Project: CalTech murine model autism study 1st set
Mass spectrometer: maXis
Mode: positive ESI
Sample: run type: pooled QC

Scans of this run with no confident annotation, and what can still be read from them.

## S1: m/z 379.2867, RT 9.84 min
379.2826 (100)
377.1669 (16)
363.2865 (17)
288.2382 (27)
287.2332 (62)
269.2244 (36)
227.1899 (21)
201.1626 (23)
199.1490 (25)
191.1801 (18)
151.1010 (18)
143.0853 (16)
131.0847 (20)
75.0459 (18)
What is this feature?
The ion is C23H39O4+. A better scan would help confirm this.

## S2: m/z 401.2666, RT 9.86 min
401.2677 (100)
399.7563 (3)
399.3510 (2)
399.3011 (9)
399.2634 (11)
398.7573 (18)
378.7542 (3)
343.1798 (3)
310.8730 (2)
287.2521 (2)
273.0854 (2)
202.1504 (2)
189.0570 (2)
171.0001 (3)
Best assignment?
Tentative composition C23H38NaO4+. Another ion of the same compound would help confirm this.

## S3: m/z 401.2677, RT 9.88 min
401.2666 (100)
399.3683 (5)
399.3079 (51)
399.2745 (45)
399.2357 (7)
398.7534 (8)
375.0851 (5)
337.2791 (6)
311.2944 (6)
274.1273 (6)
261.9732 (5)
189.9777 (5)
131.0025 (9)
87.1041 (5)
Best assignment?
Tentative composition C23H38NaO4+. Another ion of the same compound would help confirm this.

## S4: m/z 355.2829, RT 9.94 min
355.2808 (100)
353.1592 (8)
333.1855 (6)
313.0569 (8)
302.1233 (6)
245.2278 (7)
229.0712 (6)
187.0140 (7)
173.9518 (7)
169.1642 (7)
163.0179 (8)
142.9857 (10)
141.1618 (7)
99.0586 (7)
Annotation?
Tentative composition C21H39O4+.

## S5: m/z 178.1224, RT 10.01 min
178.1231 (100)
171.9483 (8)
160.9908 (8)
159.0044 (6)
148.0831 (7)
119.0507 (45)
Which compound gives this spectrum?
The ion is C11H16NO+. A better scan would help confirm this.

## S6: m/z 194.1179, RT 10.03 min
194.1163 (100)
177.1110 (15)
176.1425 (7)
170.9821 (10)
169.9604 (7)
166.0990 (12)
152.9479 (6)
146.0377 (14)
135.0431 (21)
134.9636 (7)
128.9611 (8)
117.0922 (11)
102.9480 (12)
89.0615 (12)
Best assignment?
Tentative composition C11H16NO2+.

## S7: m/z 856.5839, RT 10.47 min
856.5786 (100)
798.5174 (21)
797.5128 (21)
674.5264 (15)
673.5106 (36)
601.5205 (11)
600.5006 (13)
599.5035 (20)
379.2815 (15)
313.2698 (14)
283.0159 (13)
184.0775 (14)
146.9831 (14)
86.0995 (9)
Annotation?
Tentative composition C48H84NNaO8P+. Estimated probability 0.58.
Peak assignments: 146.9831 C4H4O4P+; 599.5035 C39H67O4+; 798.5174 C45H76NaO8P+•; 856.5786 C48H84NNaO8P+ precursor

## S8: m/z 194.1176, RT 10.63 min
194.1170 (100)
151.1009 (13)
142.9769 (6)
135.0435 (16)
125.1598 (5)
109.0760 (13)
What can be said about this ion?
Tentative composition C11H16NO2+.

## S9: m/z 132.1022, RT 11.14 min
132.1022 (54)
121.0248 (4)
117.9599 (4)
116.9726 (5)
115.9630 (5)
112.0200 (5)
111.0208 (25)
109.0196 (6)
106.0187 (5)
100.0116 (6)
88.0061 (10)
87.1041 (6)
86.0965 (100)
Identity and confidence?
Tentatively Leucine, CC(C)CC(N)C(=O)O or a related isomer (C6H13NO2, [M+H]+). A better scan would help confirm this. Estimated probability 0.57.
Candidates for C6H13NO2 [M+H]+, with the chance of each: Leucine, CC(C)CC(N)C(=O)O (57%); Isoleucine, CCC(C)C(N)C(=O)O (7%); something else (36%)
Peak assignments: 86.0965 C5H12N+; 132.1022 C6H14NO2+ precursor

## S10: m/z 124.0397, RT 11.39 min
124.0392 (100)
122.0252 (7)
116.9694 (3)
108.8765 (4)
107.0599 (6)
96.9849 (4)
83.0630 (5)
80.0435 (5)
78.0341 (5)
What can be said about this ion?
The ion is C6H6NO2+. A better scan would help confirm this.

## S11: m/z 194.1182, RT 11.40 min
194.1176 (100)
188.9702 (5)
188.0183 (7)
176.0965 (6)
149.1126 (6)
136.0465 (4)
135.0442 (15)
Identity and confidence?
The ion is C11H16NO2+. A better scan would help confirm this.

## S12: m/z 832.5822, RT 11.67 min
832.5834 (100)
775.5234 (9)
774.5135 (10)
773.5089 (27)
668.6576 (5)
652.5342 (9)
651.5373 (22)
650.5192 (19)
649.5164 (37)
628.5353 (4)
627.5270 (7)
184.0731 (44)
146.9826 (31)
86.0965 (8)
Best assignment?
Tentative composition C46H84NNaO8P+. Estimated probability 0.61.
Peak assignments: 86.0965 C5H12N+; 146.9826 C4H4O4P+; 628.5353 C35H76NNaO4P+; 650.5192 C37H74NNaO4P+; 652.5342 C37H76NNaO4P+; 773.5089 C43H75NaO8P+; 775.5234 C43H77NaO8P+; 832.5834 C46H84NNaO8P+ precursor

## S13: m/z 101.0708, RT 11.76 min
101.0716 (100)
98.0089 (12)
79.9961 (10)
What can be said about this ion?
Tentative composition C4H9N2O+. A better scan would help confirm this.

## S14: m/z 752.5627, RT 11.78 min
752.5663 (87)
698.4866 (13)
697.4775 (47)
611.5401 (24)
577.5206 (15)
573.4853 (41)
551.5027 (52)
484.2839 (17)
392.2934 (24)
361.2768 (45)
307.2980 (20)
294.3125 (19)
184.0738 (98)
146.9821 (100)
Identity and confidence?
Neutral losses: C2H8NO4P to 611.5401.

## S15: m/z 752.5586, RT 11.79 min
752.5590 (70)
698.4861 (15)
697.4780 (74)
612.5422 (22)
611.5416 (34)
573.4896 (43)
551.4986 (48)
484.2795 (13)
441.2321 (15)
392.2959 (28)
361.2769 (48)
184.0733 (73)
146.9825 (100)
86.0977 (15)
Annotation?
Tentative composition C43H79NO7P+. Estimated probability 0.52.
Peak assignments: 146.9825 C4H4O4P+; 184.0733 C5H15NO4P+; 361.2769 C26H35N+•; 392.2959 C27H38NO+; 484.2795 C25H43NO6P+; 551.4986 C35H67O4+; 611.5416 C41H71O3+; 612.5422 C37H75NO3P+; 752.5590 C43H79NO7P+ precursor
